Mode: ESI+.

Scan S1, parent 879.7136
59.063 : 49; 285.228 : 9; 317.211 : 25 = C20H29O3+; 575.479 : 13; 576.492 : 19
577.508 : 35 = C39H65N2O+; 578.517 : 13; 623.508 : 41 = C41H67O4+; 685.427 : 18; 685.548 : 489 = C42H73N2O5+ loss of C13H22O
819.437 : 16; 819.597 : 48; 844.734 : 22; 879.720 : 999 = C55H95N2O6+ precursor
ID: Tentative composition C55H95N2O6+. Another ion of the same compound would help confirm this. Estimated probability 0.60. RT 572 s.

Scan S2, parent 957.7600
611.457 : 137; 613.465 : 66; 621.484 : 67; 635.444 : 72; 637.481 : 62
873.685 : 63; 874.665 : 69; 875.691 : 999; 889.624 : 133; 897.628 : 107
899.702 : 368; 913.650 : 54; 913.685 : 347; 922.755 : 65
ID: Tentative composition C62H102NO6+. What was isolated is the M+1 isotope of that ion. Estimated probability 0.67. RT 593 s.

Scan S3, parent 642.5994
267.268 : 14; 313.272 : 13; 341.305 : 177 = C21H41O3+; 369.335 : 12; 607.564 : 999 = C39H75O4+ loss of H2O + NH3
625.581 : 29; 642.602 : 115 = C39H80NO5+ precursor
ID: Tentative composition C39H80NO5+. RT 538 s.

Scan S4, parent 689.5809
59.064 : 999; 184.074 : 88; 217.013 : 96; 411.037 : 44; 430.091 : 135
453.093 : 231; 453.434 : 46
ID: Tentative composition C42H82KO4+. Another ion of the same compound would help confirm this. RT 533 s.

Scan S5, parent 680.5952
135.118 : 27; 147.116 : 35; 161.132 : 23; 179.144 : 26; 229.189 : 23
277.215 : 112 = C18H29O2+; 295.226 : 260 = C18H31O3+; 369.351 : 999 = C27H45+; 495.267 : 47; 551.305 : 18
551.327 : 42; 607.389 : 63; 663.452 : 220; 663.565 : 384
ID: [M+NH4]+ of C45H74O3; a weak lead is CCCc1oc(CCCCCCCCC(=O)OC2CCC3(C)C(=CCC4C3CCC3(C)C(C(C)CCCC(C)C)CCC43)C2)c(C)c1C or something close to it. Class: Steroids and steroid derivatives. Estimated probability 0.53. RT 573 s.
Possible structures for C45H74O3 [M+NH4]+ (probability): CCCCCc1oc(CCCCCCC(=O)OC2CCC3(C)C(=CCC4C3CCC3(C)C(C(C)CCCC(C)C)CCC43)C2)c(C)c1C, p=14%; CCCc1oc(CCCCCCCCC(=O)OC2CCC3(C)C(=CCC4C3CCC3(C)C(C(C)CCCC(C)C)CCC43)C2)c(C)c1C, p=10%; something else, p=76%

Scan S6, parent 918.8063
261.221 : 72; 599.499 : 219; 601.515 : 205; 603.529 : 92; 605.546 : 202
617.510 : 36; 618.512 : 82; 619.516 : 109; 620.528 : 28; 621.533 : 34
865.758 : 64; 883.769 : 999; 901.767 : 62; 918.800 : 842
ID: Formula: undetermined. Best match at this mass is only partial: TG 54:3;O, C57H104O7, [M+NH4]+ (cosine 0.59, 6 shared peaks). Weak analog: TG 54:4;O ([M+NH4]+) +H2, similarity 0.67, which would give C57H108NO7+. RT 577 s.

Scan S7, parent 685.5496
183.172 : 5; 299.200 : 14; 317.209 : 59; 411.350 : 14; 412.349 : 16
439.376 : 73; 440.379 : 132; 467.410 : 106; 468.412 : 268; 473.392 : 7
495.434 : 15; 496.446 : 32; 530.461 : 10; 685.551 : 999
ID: The ion is C45H74NaO3+. Another ion of the same compound would help confirm this. RT 548 s.

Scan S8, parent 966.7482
217.018 : 15; 429.371 : 110 = C29H49O2+; 430.374 : 103; 445.370 : 21 = C29H49O3+; 603.532 : 21 = C39H71O4+
621.485 : 124 = C41H65O4+; 645.475 : 12; 647.498 : 21; 695.501 : 22 = C47H67O4+; 771.644 : 36 = C56H83O+ loss of C7H17NO5
772.646 : 238; 931.779 : 26; 949.723 : 28 = C63H97O6+ loss of NH3; 966.750 : 999 = C63H100NO6+ precursor
ID: The ion is C63H100NO6+. Class: Glycerolipids. This scan alone may not settle the call. Estimated probability 0.92. RT 590 s.

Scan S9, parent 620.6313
266.281 : 154; 284.282 : 14; 284.293 : 58 = C18H38NO+; 354.367 : 110; 525.210 : 46
537.280 : 9; 602.625 : 306 = C41H80NO+ loss of H2O; 603.556 : 10; 620.633 : 999 = C41H82NO2+ precursor
ID: A weak lead: Cer 41:0;O2, C41H83NO3, [M+H-H2O]+. Another ion of the same compound would help confirm this. Estimated probability 0.51. RT 535 s.

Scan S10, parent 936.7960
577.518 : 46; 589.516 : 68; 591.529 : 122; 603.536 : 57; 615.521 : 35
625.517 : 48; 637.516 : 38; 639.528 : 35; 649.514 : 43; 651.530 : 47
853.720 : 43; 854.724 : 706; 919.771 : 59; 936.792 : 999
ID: Formula: undetermined. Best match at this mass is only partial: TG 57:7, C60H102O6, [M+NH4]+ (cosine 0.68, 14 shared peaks). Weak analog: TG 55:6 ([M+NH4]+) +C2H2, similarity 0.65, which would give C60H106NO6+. RT 626 s.

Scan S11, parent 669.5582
135.117 : 33; 147.119 : 39; 161.134 : 50 = C12H17+; 175.143 : 30; 215.172 : 32
219.213 : 39; 233.224 : 35; 243.212 : 51 = C18H27+; 273.253 : 28; 278.285 : 60
301.220 : 43; 367.336 : 51 = C27H43+; 369.350 : 999 = C27H45+; 669.557 : 935 = C47H73O2+ precursor
ID: [M+H]+ of C47H72O2; a weak lead is CC(C=CC1=C(C)CCCC1(C)C)=CC=CC(C)=CC(=O)OC1CCC2(C)C(=CCC3C2CCC2(C)C(C(C)CCCC(C)C)CCC32)C1 or something close to it. Estimated probability 0.50. RT 545 s.
Possible structures for C47H72O2 [M+H]+ (probability): CC(C=CC1=C(C)CCCC1(C)C)=CC=CC(C)=CC(=O)OC1CCC2(C)C(=CCC3C2CCC2(C)C(C(C)CCCC(C)C)CCC32)C1, p=26%; CC(C=CC1=C(C)CCCC1(C)C)=CC=CC(C)=CC(=O)OC1CCC2(C)C(=CCC3C4CC(C(C)CCCC(C)C)CC4(C)CCC32)C1, p=11%; something else, p=63%

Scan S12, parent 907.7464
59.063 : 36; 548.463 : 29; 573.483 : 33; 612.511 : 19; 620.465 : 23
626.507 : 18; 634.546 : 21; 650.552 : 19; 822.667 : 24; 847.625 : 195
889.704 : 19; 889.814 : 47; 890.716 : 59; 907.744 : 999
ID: Tentative composition C57H99N2O6+. Another ion of the same compound would help confirm this. RT 593 s.

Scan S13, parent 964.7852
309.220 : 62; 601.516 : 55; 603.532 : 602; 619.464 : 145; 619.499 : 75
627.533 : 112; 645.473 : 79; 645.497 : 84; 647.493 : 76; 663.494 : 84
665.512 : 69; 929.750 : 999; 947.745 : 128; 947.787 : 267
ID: Tentative composition C61H106NO7+. RT 573 s.

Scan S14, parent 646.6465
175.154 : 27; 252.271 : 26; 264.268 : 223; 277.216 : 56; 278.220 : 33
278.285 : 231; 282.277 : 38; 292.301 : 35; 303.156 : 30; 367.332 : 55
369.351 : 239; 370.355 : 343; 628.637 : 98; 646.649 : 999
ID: Tentative composition C43H84NO2+. RT 548 s.

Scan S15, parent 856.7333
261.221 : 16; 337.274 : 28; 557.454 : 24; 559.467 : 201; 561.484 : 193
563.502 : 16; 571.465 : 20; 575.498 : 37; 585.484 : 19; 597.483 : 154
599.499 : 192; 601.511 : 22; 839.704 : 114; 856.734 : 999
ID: The ion is C54H98NO6+. RT 599 s.

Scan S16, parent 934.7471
184.072 : 203; 573.484 : 618; 599.500 : 252; 616.512 : 255; 617.496 : 181 = C40H66NaO3+
621.462 : 205; 637.470 : 229; 830.566 : 237; 874.540 : 219; 899.706 : 999
899.759 : 383; 917.708 : 249; 917.770 : 224; 931.775 : 201
ID: Tentative composition C57H101NNaO7+. Another ion of the same compound would help confirm this. Estimated probability 0.87. RT 537 s.

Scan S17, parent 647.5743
81.072 : 13; 161.137 : 20; 187.145 : 19; 259.245 : 14 = C19H31+; 279.232 : 81 = C18H31O2+
359.297 : 45 = C24H39O2+; 367.334 : 38; 368.160 : 11; 369.353 : 151 = C27H45+; 371.290 : 26
463.439 : 16; 477.443 : 26 = C35H57+ loss of C10H18O2; 640.626 : 117; 647.575 : 999 = C45H75O2+ precursor
ID: Ion C45H75O2+, likely [M+H]+ of C45H74O2; structure open. Estimated probability 0.77. RT 558 s.

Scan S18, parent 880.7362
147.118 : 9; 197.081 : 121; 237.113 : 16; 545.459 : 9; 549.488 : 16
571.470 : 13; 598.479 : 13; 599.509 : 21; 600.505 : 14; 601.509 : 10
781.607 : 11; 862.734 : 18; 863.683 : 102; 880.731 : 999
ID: Precursor loses H2O to 862.734. By mass alone: 147.118 C11H15+. Formula: undetermined. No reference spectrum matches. RT 606 s.

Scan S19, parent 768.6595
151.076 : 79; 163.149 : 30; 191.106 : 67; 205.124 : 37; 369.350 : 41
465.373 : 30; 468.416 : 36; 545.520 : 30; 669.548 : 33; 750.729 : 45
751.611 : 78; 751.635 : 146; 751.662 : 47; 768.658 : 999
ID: Precursor loses NH3 to 751.635. By mass alone: 163.149 C12H19+. Formula: undetermined. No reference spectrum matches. RT 576 s.

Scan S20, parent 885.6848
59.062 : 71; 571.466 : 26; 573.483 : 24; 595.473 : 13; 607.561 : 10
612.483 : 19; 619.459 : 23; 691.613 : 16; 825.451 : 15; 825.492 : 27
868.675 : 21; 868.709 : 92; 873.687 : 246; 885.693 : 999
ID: Tentative composition C56H94NaO6+. Another ion of the same compound would help confirm this. RT 592 s.

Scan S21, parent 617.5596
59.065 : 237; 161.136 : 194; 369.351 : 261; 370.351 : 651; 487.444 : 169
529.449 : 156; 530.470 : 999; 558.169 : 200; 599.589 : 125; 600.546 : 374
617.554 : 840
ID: Tentative composition C39H73N2O3+. Another ion of the same compound would help confirm this. RT 531 s.

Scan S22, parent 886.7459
549.485 : 183 = C35H65O4+; 569.458 : 35 = C37H61O4+; 573.487 : 81 = C37H65O4+; 575.502 : 50 = C37H67O4+; 577.519 : 47 = C37H69O4+
587.471 : 31 = C37H63O5+; 589.481 : 343 = C37H65O5+; 591.497 : 59 = C37H67O5+; 595.467 : 32; 599.500 : 134 = C39H67O4+
615.500 : 65 = C39H67O5+; 851.706 : 485; 869.721 : 111 = C55H97O7+ loss of NH3; 886.744 : 999 = C55H100NO7+ precursor
ID: The ion is C55H100NO7+. Estimated probability 0.98. RT 547 s.

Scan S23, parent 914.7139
569.455 : 324 = C37H61O4+; 577.518 : 415 = C37H69O4+; 595.468 : 298; 597.480 : 162; 599.494 : 147
601.511 : 727; 603.526 : 456; 615.490 : 850; 617.507 : 393; 623.493 : 139
641.512 : 159 = C41H69O5+; 669.483 : 129; 879.740 : 464; 897.746 : 999
ID: Tentative composition C59H96NO6+. Estimated probability 0.89. RT 577 s.

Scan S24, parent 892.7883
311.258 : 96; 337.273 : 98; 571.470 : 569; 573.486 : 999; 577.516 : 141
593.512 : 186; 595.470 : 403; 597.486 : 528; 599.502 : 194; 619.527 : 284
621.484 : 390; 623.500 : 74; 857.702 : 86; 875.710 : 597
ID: Tentative composition C55H106NO7+. RT 590 s.

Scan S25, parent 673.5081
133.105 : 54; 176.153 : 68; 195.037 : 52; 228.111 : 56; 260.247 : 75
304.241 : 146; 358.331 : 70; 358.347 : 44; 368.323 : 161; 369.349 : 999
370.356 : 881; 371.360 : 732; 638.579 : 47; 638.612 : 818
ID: Likely inorganic or metal-containing ion. This scan alone may not settle the call. Estimated probability 0.78. RT 561 s.

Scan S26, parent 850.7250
548.475 : 21; 549.484 : 140; 550.488 : 348 = C34H64NO4+; 551.494 : 476; 552.504 : 428 = C34H66NO4+
553.508 : 429; 575.500 : 265 = C37H67O4+; 576.504 : 884 = C36H66NO4+; 577.507 : 999; 578.519 : 197 = C36H68NO4+
579.522 : 235; 604.532 : 81 = C38H70NO4+; 605.537 : 112; 833.747 : 44
ID: Tentative composition C55H96NO5+. Estimated probability 0.59. RT 627 s.

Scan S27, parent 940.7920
285.221 : 66; 429.367 : 39; 577.516 : 247; 579.526 : 42; 595.474 : 90 = C37H64NaO4+
603.532 : 423; 605.547 : 71; 619.518 : 45; 621.484 : 195; 623.497 : 175
625.516 : 69 = C39H70NaO4+; 641.518 : 64 = C39H70NaO5+; 905.756 : 999; 923.745 : 76
ID: Tentative composition C57H107NNaO7+. Another ion of the same compound would help confirm this. Estimated probability 0.89. RT 575 s.

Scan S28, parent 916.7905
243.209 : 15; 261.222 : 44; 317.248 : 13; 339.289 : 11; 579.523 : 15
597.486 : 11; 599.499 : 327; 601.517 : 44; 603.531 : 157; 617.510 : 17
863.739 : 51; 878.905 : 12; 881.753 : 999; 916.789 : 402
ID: The ion is C57H106NO7+. RT 562 s.

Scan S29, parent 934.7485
59.064 : 20; 337.274 : 19 = C21H37O3+; 339.286 : 30; 613.477 : 48; 615.501 : 31 = C39H67O5+
621.482 : 26; 623.500 : 386 = C41H67O4+; 625.516 : 186 = C41H69O4+; 647.495 : 17 = C39H67O7+; 649.523 : 19 = C43H69O4+
770.632 : 46 = C48H84NO6+ loss of C11H16O; 899.711 : 27 = C59H95O6+ loss of H2O + NH3; 917.719 : 157 = C59H97O7+ loss of NH3; 934.747 : 999 = C59H100NO7+ precursor
ID: Ion C59H100NO7+, likely [M+NH4]+ of C59H96O7; structure open. Estimated probability 0.88. RT 578 s.

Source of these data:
Method: positive ion mode
Run type: pooled QC
Project: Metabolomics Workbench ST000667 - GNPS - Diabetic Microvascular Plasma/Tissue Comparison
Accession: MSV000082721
